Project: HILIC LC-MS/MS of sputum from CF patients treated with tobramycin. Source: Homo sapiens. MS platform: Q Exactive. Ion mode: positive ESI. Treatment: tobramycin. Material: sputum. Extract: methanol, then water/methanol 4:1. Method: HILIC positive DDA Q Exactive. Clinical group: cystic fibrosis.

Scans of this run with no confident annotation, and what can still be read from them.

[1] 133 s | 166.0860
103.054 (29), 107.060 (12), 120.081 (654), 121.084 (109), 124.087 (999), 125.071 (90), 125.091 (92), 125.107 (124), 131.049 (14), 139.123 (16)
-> Ion formula C9H12NO2+; adduct and structure open.

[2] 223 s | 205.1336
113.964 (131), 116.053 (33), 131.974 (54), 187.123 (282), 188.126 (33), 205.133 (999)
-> Ion C12H17N2O+, likely [M+H]+ of C12H16N2O; structure open. Confidence 0.85.
Annotated peaks: 187.123 C12H15N2+ (loss of H2O) | 205.133 precursor

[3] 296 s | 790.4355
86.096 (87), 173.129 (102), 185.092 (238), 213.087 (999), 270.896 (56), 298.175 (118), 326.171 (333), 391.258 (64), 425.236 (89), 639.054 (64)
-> Ion C38H60N7O11+, likely [M+H]+ of C38H59N7O11; structure open. Confidence 0.84.
Annotated peaks: 86.096 C5H12N+ | 173.129 C8H17N2O2+ | 185.092 C8H13N2O3+ | 213.087 C9H13N2O4+ | 298.175 C14H24N3O4+ | 326.171 C15H24N3O5+ | 425.236 C15H33N6O8+

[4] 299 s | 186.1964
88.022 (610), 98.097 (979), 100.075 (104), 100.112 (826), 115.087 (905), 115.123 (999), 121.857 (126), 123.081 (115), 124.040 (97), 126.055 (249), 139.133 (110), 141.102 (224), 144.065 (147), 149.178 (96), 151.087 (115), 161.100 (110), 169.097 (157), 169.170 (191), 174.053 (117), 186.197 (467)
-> Ion C10H24N3+, likely [M+H]+ of C10H23N3; structure open.

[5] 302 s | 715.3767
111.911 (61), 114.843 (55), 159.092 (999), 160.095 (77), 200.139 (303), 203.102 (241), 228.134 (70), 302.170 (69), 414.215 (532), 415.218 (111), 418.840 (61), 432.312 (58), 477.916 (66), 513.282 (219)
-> Ion C34H51N8O9+, likely [M+H]+ of C34H50N8O9; structure open. Confidence 0.90.
Annotated peaks: 159.092 C10H11N2+ | 200.139 C9H18N3O2+ | 203.102 C8H15N2O4+ | 228.134 C10H18N3O3+

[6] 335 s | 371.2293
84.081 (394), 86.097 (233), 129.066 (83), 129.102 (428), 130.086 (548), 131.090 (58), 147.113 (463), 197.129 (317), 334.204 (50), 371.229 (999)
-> Ion C17H31N4O5+, likely [M+H]+ of C17H30N4O5; structure open. Confidence 0.70.
Annotated peaks: 84.081 C5H10N+ | 86.097 C5H12N+ | 129.066 C5H9N2O2+ | 129.102 C6H13N2O+ | 130.086 C6H12NO2+ | 147.113 C6H15N2O2+ | 197.129 C10H17N2O2+ | 371.229 precursor
Possible structures (probability): Pyroglutamylisoleucyllysine, CCC(C)C(NC(=O)C1CCC(=O)N1)C(=O)NC(CCCCN)C(=O)O as [M+H]+, p=0.22 | PyroGlu-Leu-Lys, CC(C)CC(NC(=O)C1CCC(=O)N1)C(=O)NC(CCCCN)C(=O)O as [M+H]+, p=0.07 | glutamylisoleucyllysine, CCC(C)C(NC(=O)C(N)CCC(=O)O)C(=O)NC(CCCCN)C(=O)O as [M+H-H2O]+, p=0.04 | glutamylleucyllysine, CC(C)CC(NC(=O)C(N)CCC(=O)O)C(=O)NC(CCCCN)C(=O)O as [M+H-H2O]+, p=0.04 | something else, p=0.63

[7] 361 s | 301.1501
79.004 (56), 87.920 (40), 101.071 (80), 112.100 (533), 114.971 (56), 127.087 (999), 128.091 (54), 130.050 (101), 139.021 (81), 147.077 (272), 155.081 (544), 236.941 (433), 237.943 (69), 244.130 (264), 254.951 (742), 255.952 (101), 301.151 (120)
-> Low-mass fragments fit 155.081 C7H11N2O2+, 147.077 C5H11N2O3+, 130.050 C5H8NO3+, 127.087 C6H11N2O+, 101.071 C4H9N2O+.
